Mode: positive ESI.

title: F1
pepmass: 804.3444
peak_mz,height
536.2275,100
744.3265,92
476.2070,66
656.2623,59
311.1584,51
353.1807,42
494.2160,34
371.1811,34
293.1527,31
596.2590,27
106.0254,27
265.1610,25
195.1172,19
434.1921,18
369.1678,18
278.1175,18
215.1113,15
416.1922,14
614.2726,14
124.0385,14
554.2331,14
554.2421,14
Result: C40H54NO16+; most likely C40H53NO16 as [M+H]+. No structure assigned. Confidence 0.73. It comes off at 5.0 min.
Assigned peaks: 744.3265: C38H50NO14+; 614.2726: C33H42O11+•; 596.2590: C25H42NO15+; 554.2331: C27H38O12+•; 536.2275: C30H34NO8+; 494.2160: C28H32NO7+; 476.2070: C28H30NO6+; 434.1921: C33H24N+; 416.1922: C19H30NO9+; 371.1811: C29H23+; 369.1678: C22H25O5+; 353.1807: C15H29O9+; 293.1527: C20H21O2+; 278.1175: C18H16NO2+; 195.1172: C15H15+; 124.0385: C6H6NO2+

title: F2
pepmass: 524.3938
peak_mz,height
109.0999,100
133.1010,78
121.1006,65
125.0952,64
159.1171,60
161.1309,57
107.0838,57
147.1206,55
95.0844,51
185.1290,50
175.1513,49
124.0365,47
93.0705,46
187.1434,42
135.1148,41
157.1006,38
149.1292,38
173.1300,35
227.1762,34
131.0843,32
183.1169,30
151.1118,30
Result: C30H54NO6+; most likely C30H50O6 as [M+NH4]+. No structure assigned. Confidence 0.85. It comes off at 5.4 min.
Assigned peaks: 183.1169: C14H15+; 159.1171: C12H15+; 157.1006: C12H13+; 151.1118: C10H15O+; 133.1010: C10H13+; 131.0843: C10H11+; 125.0952: C8H13O+; 121.1006: C9H13+; 109.0999: C8H13+; 95.0844: C7H11+; 93.0705: C7H9+

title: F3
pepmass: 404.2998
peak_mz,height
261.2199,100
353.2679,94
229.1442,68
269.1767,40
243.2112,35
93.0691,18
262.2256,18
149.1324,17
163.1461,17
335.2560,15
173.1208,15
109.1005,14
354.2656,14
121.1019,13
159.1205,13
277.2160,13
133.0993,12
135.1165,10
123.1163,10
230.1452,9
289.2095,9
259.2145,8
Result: C21H42NO6+; most likely C21H38O6 as [M+NH4]+. No structure assigned. Confidence 0.89. It comes off at 5.3 min.
Assigned peaks: 354.2656: C20H36NO4+; 277.2160: C18H29O2+; 261.2199: C18H29O+; 243.2112: C18H27+; 229.1442: C12H21O4+; 173.1208: C12H15N+•; 149.1324: C11H17+; 135.1165: C10H15+; 123.1163: C9H15+; 121.1019: C9H13+; 109.1005: C8H13+; 93.0691: C7H9+

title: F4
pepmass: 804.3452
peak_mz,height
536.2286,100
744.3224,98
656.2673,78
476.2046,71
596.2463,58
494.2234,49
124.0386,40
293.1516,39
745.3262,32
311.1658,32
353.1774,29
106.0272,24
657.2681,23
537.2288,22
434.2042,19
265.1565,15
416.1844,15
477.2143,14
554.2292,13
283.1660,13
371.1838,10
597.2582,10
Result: C40H54NO16+; most likely C40H53NO16 as [M+H]+. No structure assigned. Confidence 0.76. It comes off at 5.1 min.
Assigned peaks: 744.3224: C38H50NO14+; 537.2288: C27H37O11+; 536.2286: C30H34NO8+; 494.2234: C21H36NO12+; 476.2046: C28H30NO6+; 434.2042: C19H32NO10+; 416.1844: C26H26NO4+; 371.1838: C22H27O5+; 311.1658: C20H23O3+; 293.1516: C20H21O2+; 124.0386: C6H6NO2+

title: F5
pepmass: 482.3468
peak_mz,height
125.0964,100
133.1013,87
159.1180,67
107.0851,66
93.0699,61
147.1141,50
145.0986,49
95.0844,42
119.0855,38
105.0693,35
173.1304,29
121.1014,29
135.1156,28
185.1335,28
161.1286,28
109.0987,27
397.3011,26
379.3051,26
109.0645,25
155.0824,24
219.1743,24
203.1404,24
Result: Best ion formula, uncertain: C27H48NO6+. This ion alone may not settle the call. Confidence 0.52. It comes off at 5.0 min.
Assigned peaks: 379.3051: C20H43O6+; 219.1743: C15H23O+; 185.1335: C14H17+; 159.1180: C12H15+; 135.1156: C10H15+; 133.1013: C10H13+; 125.0964: C8H13O+; 121.1014: C9H13+; 119.0855: C9H11+; 109.0645: C7H9O+; 107.0851: C8H11+; 105.0693: C8H9+; 95.0844: C7H11+; 93.0699: C7H9+

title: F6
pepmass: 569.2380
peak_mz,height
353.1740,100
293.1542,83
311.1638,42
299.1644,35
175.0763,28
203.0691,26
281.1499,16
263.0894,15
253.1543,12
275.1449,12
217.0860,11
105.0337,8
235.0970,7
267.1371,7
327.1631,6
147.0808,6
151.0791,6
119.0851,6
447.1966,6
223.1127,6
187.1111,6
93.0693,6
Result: Best ion formula, uncertain: C31H37O10+. Confidence 0.51. It comes off at 5.1 min.
Assigned peaks: 353.1740: C22H25O4+; 327.1631: C13H27O9+; 311.1638: C20H23O3+; 299.1644: C19H23O3+; 293.1542: C20H21O2+; 275.1449: C20H19O+; 267.1371: C18H19O2+; 263.0894: C14H15O5+; 235.0970: C13H15O4+; 223.1127: C16H15O+; 217.0860: C13H13O3+; 203.0691: C12H11O3+; 187.1111: C13H15O+; 175.0763: C11H11O2+; 147.0808: C10H11O+; 119.0851: C9H11+; 105.0337: C7H5O+; 93.0693: C7H9+

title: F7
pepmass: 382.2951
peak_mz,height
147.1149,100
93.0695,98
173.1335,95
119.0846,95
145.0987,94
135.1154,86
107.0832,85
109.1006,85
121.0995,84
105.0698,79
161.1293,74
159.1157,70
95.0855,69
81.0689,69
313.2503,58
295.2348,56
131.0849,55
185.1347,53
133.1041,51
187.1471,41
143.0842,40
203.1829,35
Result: C22H40NO4+; most likely C22H36O4 as [M+NH4]+. No structure assigned. It comes off at 5.4 min.

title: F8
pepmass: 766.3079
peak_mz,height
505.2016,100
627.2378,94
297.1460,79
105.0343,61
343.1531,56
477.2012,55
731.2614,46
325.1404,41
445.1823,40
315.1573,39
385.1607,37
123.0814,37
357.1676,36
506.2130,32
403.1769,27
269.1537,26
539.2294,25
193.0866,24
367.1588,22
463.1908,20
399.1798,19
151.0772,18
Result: Ion formula C40H48NO14+; adduct and structure open. Confidence 0.99. It comes off at 5.4 min.
Assigned peaks: 506.2130: C26H34O10+•; 477.2012: C24H31NO9+•; 463.1908: C31H27O4+; 445.1823: C24H29O8+; 403.1769: C22H27O7+; 399.1798: C23H27O6+; 385.1607: C29H21O+; 367.1588: C15H27O10+; 357.1676: C21H25O5+; 343.1531: C20H23O5+; 315.1573: C19H23O4+; 269.1537: C18H21O2+; 193.0866: C11H13O3+; 123.0814: C8H11O+; 105.0343: C7H5O+

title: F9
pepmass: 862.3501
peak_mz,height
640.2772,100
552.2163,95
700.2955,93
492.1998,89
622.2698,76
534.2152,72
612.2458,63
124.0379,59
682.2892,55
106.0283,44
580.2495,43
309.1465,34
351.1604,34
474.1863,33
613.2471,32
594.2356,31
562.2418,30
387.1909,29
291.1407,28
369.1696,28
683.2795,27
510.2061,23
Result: Precursor loses C6H10O5 to 700.2955, C6H12O6 to 682.2892. It comes off at 5.4 min.

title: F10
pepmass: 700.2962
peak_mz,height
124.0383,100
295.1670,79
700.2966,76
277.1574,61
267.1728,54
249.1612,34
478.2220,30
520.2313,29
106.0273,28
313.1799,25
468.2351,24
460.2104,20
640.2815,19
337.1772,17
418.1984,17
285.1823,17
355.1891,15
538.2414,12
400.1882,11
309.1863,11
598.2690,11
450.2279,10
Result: Best ion formula, uncertain: C36H46NO13+. Confidence 0.82. It comes off at 5.1 min.
Assigned peaks: 700.2966: C36H46NO13+ precursor; 598.2690: C32H40NO10+; 538.2414: C30H36NO8+; 520.2313: C30H34NO7+; 478.2220: C28H32NO6+; 460.2104: C28H30NO5+; 450.2279: C27H32NO5+; 355.1891: C22H27O4+; 337.1772: C22H25O3+; 313.1799: C20H25O3+; 309.1863: C21H25O2+; 295.1670: C20H23O2+; 277.1574: C20H21O+; 267.1728: C19H23O+; 124.0383: C6H6NO2+

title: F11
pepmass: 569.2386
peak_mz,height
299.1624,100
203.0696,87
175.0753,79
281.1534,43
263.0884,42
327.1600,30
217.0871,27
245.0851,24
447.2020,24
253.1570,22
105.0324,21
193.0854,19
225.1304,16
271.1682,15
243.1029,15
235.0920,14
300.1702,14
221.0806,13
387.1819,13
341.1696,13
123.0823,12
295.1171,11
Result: Best ion formula, uncertain: C31H37O10+. Confidence 0.84. It comes off at 5.3 min.
Possible structures for C31H36O10 [M+H]+ (probability): staminol D, C=CC1C(OC(=O)c2ccccc2)C2C3(C)C=C(OC(C)=O)C(=O)C(C)(C)C3CC(OC(C)=O)C2(O)C(=O)C1(C)O: 19%; CC(=O)OC1C(=O)C2(C)C=CC3OCC3(OC(C)=O)C2C(OC(=O)c2ccccc2)C2(O)CC(O)C(C)=C1C2(C)C: 7%; none of these: 74%
Assigned peaks: 447.2020: C24H31O8+; 387.1819: C22H27O6+; 327.1600: C20H23O4+; 300.1702: C19H24O3+•; 299.1624: C19H23O3+; 295.1171: C15H19O6+; 281.1534: C19H21O2+; 271.1682: C18H23O2+; 253.1570: C18H21O+; 245.0851: C7H17O9+; 243.1029: C15H15O3+; 221.0806: C12H13O4+; 217.0871: C13H13O3+; 203.0696: C12H11O3+; 193.0854: C11H13O3+; 175.0753: C11H11O2+; 105.0324: C7H5O+

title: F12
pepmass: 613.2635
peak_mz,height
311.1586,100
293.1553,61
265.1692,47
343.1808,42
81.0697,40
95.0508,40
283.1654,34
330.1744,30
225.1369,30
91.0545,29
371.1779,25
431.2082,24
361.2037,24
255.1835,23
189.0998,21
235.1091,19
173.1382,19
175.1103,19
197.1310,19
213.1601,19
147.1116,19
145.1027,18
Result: Low-mass fragments fit 147.1116 C6H15N2O2+, 91.0545 C7H7+, 81.0697 C6H9+. It comes off at 5.2 min.

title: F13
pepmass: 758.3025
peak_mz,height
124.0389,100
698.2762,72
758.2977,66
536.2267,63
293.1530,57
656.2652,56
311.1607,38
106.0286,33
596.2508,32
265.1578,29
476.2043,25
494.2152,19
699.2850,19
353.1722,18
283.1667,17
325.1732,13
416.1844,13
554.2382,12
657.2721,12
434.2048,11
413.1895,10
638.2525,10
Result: C38H48NO15+; most likely C38H47NO15 as [M+H]+. No structure assigned. Confidence 0.80. It comes off at 5.0 min.
Assigned peaks: 758.2977: C38H48NO15+ precursor; 699.2850: C36H45NO13+•; 698.2762: C36H44NO13+; 638.2525: C31H42O14+•; 596.2508: C32H38NO10+; 554.2382: C30H36NO9+; 536.2267: C30H34NO8+; 494.2152: C28H32NO7+; 434.2048: C19H32NO10+; 416.1844: C26H26NO4+; 413.1895: C31H25O+; 353.1722: C22H25O4+; 293.1530: C20H21O2+; 265.1578: C19H21O+; 124.0389: C6H6NO2+; 106.0286: C6H4NO+

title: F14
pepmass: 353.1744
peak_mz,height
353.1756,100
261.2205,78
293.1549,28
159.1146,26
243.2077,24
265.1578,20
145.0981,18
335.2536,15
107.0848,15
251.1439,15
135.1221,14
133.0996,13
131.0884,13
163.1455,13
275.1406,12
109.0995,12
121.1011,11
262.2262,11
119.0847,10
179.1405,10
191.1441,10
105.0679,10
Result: Precursor loses C2H4O2 to 293.1549. Low-mass fragments fit 121.1011 C9H13+. It comes off at 5.2 min.

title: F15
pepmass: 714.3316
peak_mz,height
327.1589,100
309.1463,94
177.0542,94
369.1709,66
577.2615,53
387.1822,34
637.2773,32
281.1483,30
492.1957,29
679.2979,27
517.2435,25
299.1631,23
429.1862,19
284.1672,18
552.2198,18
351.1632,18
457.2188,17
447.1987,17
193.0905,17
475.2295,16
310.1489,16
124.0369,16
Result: Best ion formula, uncertain: C34H52NO15+. Confidence 0.51. It comes off at 5.2 min.
Assigned peaks: 679.2979: C34H47O14+; 637.2773: C31H43NO13+•; 577.2615: C30H41O11+; 552.2198: C27H36O12+•; 517.2435: C28H37O9+; 492.1957: C17H34NO15+; 475.2295: C26H35O8+; 457.2188: C26H33O7+; 447.1987: C24H31O8+; 387.1822: C22H27O6+; 369.1709: C22H25O5+; 351.1632: C15H27O9+; 327.1589: C20H23O4+; 309.1463: C20H21O3+; 299.1631: C19H23O3+; 177.0542: C10H9O3+

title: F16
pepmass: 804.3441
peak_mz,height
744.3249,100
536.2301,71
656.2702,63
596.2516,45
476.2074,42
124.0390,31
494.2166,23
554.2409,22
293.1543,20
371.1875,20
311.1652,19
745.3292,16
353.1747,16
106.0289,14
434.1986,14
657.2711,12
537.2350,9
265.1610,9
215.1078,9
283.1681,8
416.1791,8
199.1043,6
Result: C40H54NO16+; most likely C40H53NO16 as [M+H]+. No structure assigned. Confidence 0.76. It comes off at 5.4 min.
Assigned peaks: 744.3249: C38H50NO14+; 656.2702: C34H42NO12+; 494.2166: C28H32NO7+; 476.2074: C28H30NO6+; 416.1791: C15H30NO12+; 353.1747: C22H25O4+; 311.1652: C20H23O3+; 293.1543: C20H21O2+; 283.1681: C19H23O2+; 215.1078: C14H15O2+; 124.0390: C6H6NO2+; 106.0289: C6H4NO+

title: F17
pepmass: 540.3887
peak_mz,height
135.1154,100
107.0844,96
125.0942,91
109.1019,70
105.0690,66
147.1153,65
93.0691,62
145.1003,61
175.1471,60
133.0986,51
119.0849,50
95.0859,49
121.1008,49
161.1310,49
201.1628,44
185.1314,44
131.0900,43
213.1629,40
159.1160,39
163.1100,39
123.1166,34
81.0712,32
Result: C30H54NO7+; most likely C30H50O7 as [M+NH4]+. No structure assigned. Confidence 0.88. It comes off at 5.0 min.
Assigned peaks: 213.1629: C16H21+; 201.1628: C15H21+; 185.1314: C14H17+; 175.1471: C13H19+; 159.1160: C12H15+; 145.1003: C11H13+; 123.1166: C9H15+; 121.1008: C9H13+; 119.0849: C9H11+; 109.1019: C8H13+; 107.0844: C8H11+; 105.0690: C8H9+; 95.0859: C7H11+; 93.0691: C7H9+

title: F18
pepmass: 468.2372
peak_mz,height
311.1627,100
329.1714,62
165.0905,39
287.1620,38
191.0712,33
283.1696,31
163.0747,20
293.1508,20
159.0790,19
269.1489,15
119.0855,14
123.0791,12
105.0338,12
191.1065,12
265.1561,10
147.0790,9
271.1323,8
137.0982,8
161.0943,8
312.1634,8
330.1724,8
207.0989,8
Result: C27H34NO6+; most likely C27H30O6 as [M+NH4]+. No structure assigned. Confidence 0.89. It comes off at 4.9 min.
Assigned peaks: 311.1627: C20H23O3+; 287.1620: C18H23O3+; 283.1696: C19H23O2+; 271.1323: C17H19O3+; 191.1065: C12H15O2+; 191.0712: C11H11O3+; 165.0905: C10H13O2+; 163.0747: C10H11O2+; 119.0855: C9H11+; 105.0338: C7H5O+

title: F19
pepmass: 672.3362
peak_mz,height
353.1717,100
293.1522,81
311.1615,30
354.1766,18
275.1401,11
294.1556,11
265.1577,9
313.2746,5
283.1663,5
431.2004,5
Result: Best ion formula, uncertain: C36H50NO11+. This ion alone may not settle the call. It comes off at 5.4 min.

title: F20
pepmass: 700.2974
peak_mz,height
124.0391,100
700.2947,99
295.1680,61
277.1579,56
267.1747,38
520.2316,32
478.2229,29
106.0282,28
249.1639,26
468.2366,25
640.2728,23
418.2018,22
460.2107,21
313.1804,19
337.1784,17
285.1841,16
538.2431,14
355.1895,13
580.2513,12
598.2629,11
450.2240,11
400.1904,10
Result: Best ion formula, uncertain: C36H46NO13+. Confidence 0.82. It comes off at 5.4 min.
Assigned peaks: 700.2947: C36H46NO13+ precursor; 640.2728: C34H42NO11+; 598.2629: C32H40NO10+; 538.2431: C30H36NO8+; 520.2316: C30H34NO7+; 478.2229: C28H32NO6+; 468.2366: C27H34NO6+; 460.2107: C28H30NO5+; 418.2018: C26H28NO4+; 400.1904: C26H26NO3+; 355.1895: C22H27O4+; 337.1784: C22H25O3+; 313.1804: C20H25O3+; 295.1680: C20H23O2+; 285.1841: C19H25O2+; 277.1579: C20H21O+; 267.1747: C19H23O+; 249.1639: C19H21+; 124.0391: C6H6NO2+; 106.0282: C6H4NO+

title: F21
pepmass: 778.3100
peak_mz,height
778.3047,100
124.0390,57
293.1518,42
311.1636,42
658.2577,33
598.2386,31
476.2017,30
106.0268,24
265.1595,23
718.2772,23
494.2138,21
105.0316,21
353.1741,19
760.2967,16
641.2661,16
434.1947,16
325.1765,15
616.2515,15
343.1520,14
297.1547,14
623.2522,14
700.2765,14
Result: Precursor loses H2O to 760.2967. It comes off at 5.5 min.

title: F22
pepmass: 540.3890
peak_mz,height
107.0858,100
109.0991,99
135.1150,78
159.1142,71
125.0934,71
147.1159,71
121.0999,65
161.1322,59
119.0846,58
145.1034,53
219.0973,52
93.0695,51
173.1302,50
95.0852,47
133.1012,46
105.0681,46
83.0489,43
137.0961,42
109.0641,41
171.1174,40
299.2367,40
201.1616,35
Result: C30H54NO7+; most likely C30H50O7 as [M+NH4]+. No structure assigned. It comes off at 5.2 min.

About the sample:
Organism: Euphorbia cyparissias
Acquired on: Maxis II q-TOF
Study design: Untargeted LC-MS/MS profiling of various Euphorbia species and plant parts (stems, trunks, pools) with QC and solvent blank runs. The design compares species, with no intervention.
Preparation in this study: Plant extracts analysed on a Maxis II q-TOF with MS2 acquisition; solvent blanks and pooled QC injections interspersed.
Project: Various plant parts
MassIVE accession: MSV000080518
